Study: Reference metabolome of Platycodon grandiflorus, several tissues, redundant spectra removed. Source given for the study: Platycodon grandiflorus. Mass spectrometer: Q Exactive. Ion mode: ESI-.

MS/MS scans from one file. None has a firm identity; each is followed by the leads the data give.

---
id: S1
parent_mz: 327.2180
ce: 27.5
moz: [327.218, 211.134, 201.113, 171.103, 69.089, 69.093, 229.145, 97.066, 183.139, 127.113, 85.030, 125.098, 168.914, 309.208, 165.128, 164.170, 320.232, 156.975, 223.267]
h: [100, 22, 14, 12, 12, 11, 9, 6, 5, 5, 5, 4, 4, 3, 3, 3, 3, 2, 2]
Losses from the precursor: H2O to 309.208. Fragments: 229.145 C12H21O4-, 211.134 C12H19O3-, 201.113 C10H17O4-, 183.139 C11H19O2-, 171.103 C9H15O3-, 97.066 C6H9O-. A weak lead: FA 18:2;O3, C18H32O5, [M-H]-.

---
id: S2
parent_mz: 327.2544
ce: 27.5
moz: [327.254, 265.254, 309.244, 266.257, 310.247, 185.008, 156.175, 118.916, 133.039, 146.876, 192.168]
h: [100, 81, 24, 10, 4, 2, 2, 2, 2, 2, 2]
Losses from the precursor: H2O to 309.244. Ranked ion formulas (unconfirmed): C19H35O4- (49% of fragment height). If right, neutral C19H36O4, [M-H]-. Assuming C19H35O4-: main product ions: 309.244 C19H33O3-, 265.254 C18H33O-.

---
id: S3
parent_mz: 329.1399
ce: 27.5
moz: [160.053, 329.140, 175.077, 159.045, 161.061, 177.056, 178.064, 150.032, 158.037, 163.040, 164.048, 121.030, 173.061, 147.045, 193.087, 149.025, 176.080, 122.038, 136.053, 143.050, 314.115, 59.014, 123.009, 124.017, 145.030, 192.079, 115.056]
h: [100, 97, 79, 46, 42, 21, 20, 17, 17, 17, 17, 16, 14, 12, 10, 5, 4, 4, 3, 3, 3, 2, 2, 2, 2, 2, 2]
Main product ions: 177.056 C10H9O3-, 175.077 C11H11O2-, 163.040 C9H7O3-, 161.061 C10H9O2-, 159.045 C10H7O2-, 121.030 C7H5O2-. Tentatively Imperanene, COc1cc(C=CC(CO)Cc2ccc(O)c(OC)c2)ccc1O or a related isomer (C19H22O5, [M-H]-).
Candidates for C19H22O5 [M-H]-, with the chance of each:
- Imperanene, COc1cc(C=CC(CO)Cc2ccc(O)c(OC)c2)ccc1O (0.35)
- something else (0.65)

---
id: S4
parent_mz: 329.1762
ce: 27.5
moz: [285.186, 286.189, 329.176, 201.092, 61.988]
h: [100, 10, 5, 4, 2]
Losses from the precursor: CO2 to 285.186. Tentatively Carnosol, CC(C)c1cc2c(c(O)c1O)C13CCCC(C)(C)C1CC2OC3=O or a related isomer (C20H26O4, [M-H]-).
Candidates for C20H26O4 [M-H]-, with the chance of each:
- Carnosol, CC(C)c1cc2c(c(O)c1O)C13CCCC(C)(C)C1CC2OC3=O (0.35)
- C=C1CCC2C(C)(C(=O)O)CCCC2(C)C1C=C1OC(=O)C=C1C (0.09)
- 15-Deoxypulic acid, C=C1CCC(C)C(C)(CCC2=CCOC2=O)CC=CC=C1C(=O)O (0.06)
- something else (0.50)

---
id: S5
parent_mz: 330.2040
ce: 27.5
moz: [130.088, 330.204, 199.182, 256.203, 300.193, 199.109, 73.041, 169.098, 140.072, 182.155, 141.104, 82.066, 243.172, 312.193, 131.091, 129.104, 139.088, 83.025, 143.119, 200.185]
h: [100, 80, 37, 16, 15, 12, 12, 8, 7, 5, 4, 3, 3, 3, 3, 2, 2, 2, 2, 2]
Losses from the precursor: CH2O to 300.193, C2H2O3 to 256.203. Main product ions: 300.193 C14H26N3O4-, 256.203 C13H26N3O2-, 199.182 C11H23N2O-, 130.088 C6H12NO2-. Tentatively Ser-Leu-Ile, CCC(C)C(NC(=O)C(CC(C)C)NC(=O)C(N)CO)C(=O)O or a related isomer (C15H29N3O5, [M-H]-).
Candidates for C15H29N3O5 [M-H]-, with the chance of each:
- Ser-Leu-Leu, CC(C)CC(NC(=O)C(CC(C)C)NC(=O)C(N)CO)C(=O)O (0.06)
- Ser-Ile-Leu, CCC(C)C(NC(=O)C(N)CO)C(=O)NC(CC(C)C)C(=O)O (0.05)
- Ser-Ile-Ile, CCC(C)C(NC(=O)C(NC(=O)C(N)CO)C(C)CC)C(=O)O (0.04)
- Ser-Leu-Ile, CCC(C)C(NC(=O)C(CC(C)C)NC(=O)C(N)CO)C(=O)O (0.04)
- something else (0.81)

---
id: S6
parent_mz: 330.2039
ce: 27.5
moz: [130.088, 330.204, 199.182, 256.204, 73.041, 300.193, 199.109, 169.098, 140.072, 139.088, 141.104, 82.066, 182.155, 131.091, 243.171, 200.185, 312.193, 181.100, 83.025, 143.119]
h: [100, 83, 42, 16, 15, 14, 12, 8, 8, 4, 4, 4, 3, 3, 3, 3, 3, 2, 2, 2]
Losses from the precursor: CH2O to 300.193, C2H2O3 to 256.204. Fragments: 300.193 C14H26N3O4-, 256.204 C13H26N3O2-, 199.182 C11H23N2O-, 199.109 C9H15N2O3-, 130.088 C6H12NO2-, 73.041 C2H5N2O-. Tentatively Ser-Leu-Ile, CCC(C)C(NC(=O)C(CC(C)C)NC(=O)C(N)CO)C(=O)O or a related isomer (C15H29N3O5, [M-H]-).
Candidates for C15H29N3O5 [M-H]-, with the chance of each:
- Ser-Leu-Leu, CC(C)CC(NC(=O)C(CC(C)C)NC(=O)C(N)CO)C(=O)O (0.06)
- Ser-Ile-Leu, CCC(C)C(NC(=O)C(N)CO)C(=O)NC(CC(C)C)C(=O)O (0.05)
- Ser-Ile-Ile, CCC(C)C(NC(=O)C(NC(=O)C(N)CO)C(C)CC)C(=O)O (0.04)
- Ser-Leu-Ile, CCC(C)C(NC(=O)C(CC(C)C)NC(=O)C(N)CO)C(=O)O (0.04)
- something else (0.81)

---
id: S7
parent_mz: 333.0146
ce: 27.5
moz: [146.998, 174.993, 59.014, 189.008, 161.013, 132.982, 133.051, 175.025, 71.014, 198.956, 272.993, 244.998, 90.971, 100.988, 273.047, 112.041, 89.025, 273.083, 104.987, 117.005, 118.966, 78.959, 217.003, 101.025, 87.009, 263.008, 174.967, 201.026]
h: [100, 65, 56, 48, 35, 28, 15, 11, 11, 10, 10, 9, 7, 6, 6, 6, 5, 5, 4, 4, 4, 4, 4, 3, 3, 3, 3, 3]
Low-mass fragments fit 133.051 C5H9O4-, 112.041 C5H6NO2-, 89.025 C3H5O3-, 71.014 C3H3O2-, 59.014 C2H3O2-.

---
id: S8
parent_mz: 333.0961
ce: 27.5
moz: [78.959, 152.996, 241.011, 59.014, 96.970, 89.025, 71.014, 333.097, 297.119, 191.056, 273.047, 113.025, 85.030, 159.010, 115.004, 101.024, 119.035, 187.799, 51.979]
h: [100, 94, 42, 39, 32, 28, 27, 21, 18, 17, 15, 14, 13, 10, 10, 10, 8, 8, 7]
Losses from the precursor: HCl to 297.119. Low-mass fragments fit 113.025 C5H5O3-, 89.025 C3H5O3-, 85.030 C4H5O2-, 71.014 C3H3O2-, 59.014 C2H3O2-. Commonly read as 89.025 (lactate), though other structures fit.
